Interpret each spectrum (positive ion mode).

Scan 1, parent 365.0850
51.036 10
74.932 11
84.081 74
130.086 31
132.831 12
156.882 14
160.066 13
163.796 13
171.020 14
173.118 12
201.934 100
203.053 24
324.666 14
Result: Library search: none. Formula: undetermined. Low-mass fragments fit 130.086 C6H12NO2+, 84.081 C5H10N+. It comes off at 0.3 min.

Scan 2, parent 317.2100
58.994 5
70.066 9 C4H8N+
80.995 5
84.081 100 C5H10N+
86.097 13 C5H12N+
88.040 6 C3H6NO2+
129.102 12 C6H13N2O+ loss of C9H16O4
130.087 73 C6H12NO2+ loss of C9H17NO3
201.031 7
254.174 24 C14H24NO3+ loss of CH5NO2
299.161 11
Result: Ion C15H29N2O5+, likely [M+H]+ of C15H28N2O5; structure open. (p = 0.74). It comes off at 0.5 min.
Ranked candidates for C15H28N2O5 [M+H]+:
  9-[[(5S)-5-amino-5-carboxypentyl]amino]-9-oxononanoic acid, NC(CCCCNC(=O)CCCCCCCC(=O)O)C(=O)O, p=0.07
  9-[[(1S)-5-amino-1-carboxypentyl]amino]-9-oxononanoic acid, NCCCCC(NC(=O)CCCCCCCC(=O)O)C(=O)O (in silico), p=0.05
  not listed, p=0.88

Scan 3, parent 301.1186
84.081 14 C5H10N+
103.055 12 C8H7+ loss of C8H10N2O4
131.050 7 C9H7O+ loss of C7H10N2O3
149.824 7
184.113 10 C13H14N+ loss of C3H3NO4
212.107 42 C14H14NO+ loss of C2H3NO3
237.101 11 C15H13N2O+ loss of CH2O2 + H2O
256.098 100 C15H14NO3+ loss of CH3NO
258.112 51 C15H16NO3+ loss of HNCO
283.108 34 C16H15N2O3+ loss of H2O
284.091 52
301.119 8 C16H17N2O4+ precursor
Result: Ion C16H17N2O4+, likely [M+H]+ of C16H16N2O4; structure open. (p = 0.72). It comes off at 2.9 min.

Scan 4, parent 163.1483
69.070 9 C5H9+ loss of C7H10
79.010 7
81.070 10 C6H9+ loss of C6H10
93.070 45 C7H9+ loss of C5H10
95.086 8 C7H11+ loss of C5H8
102.018 7
107.086 100 C8H11+ loss of C4H8
113.964 30
117.071 7
121.101 38 C9H13+ loss of C3H6
131.049 13
135.081 9
135.117 12 C10H15+ loss of C2H4
136.076 48
139.982 12
140.030 16
145.065 8
163.149 61 C12H19+ precursor
Result: The ion is C12H19+. A better scan would help confirm this. (p = 0.97). It comes off at 3.1 min.

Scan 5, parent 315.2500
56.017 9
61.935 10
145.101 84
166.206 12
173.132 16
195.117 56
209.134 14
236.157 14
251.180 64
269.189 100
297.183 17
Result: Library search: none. Formula: undetermined. It comes off at 4.4 min.

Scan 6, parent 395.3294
81.070 15 C6H9+
83.086 5 C6H11+
93.070 7 C7H9+
95.086 14 C7H11+
100.076 80
101.079 6
105.070 6 C8H9+
107.086 6 C8H11+
123.117 8 C9H15+
131.085 5 C10H11+
133.101 6 C10H13+
145.101 17 C11H13+
147.117 5 C11H15+
157.101 7 C12H13+
159.117 19 C12H15+
171.117 6 C13H15+
173.132 8 C13H17+
213.164 8 C16H21+ loss of C12H22O
253.196 22 C19H25+ loss of C9H18O
255.211 5 C19H27+ loss of C9H16O
377.322 32 C28H41+ loss of H2O
395.333 100 C28H43O+ precursor
Result: Ion formula probably C28H43O+. A better scan would help confirm this. (p = 0.77). It comes off at 4.9 min.

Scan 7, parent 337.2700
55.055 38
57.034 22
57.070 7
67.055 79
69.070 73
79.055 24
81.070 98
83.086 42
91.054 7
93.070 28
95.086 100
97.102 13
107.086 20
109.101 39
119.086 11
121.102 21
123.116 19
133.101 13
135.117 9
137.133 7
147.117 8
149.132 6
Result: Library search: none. Formula: undetermined. Low-mass fragments fit 137.133 C10H17+, 135.117 C10H15+, 133.101 C10H13+, 123.116 C9H15+, 121.102 C9H13+, 119.086 C9H11+, 109.101 C8H13+, 107.086 C8H11+, 97.102 C7H13+, 95.086 C7H11+, 93.070 C7H9+, 91.054 C7H7+, 83.086 C6H11+, 81.070 C6H9+, 79.055 C6H7+, 69.070 C5H9+, 67.055 C5H7+, 57.070 C4H9+, 57.034 C3H5O+, 55.055 C4H7+. It comes off at 5.9 min.

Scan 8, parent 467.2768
69.920 7
98.984 58 H4O4P+
155.010 100 C3H8O5P+
173.021 17 C3H10O6P+
Result: Ion formula probably C22H44O8P+. (p = 0.81). It comes off at 6.1 min.

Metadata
Organism: Mus musculus
MS platform: Q Exactive
Method: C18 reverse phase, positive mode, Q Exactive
Material: feces
Treatment: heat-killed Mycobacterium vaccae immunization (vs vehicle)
Setting: chronic disruption of rhythms
Time: day 62
Social defeat: SD
Strain: C57BL/6N
Latitude and longitude as deposited: 40.10 N, 107.25 W
Project: ONR Primary - Stool
Keywords: GNPS, stool, sleep, metabolomics
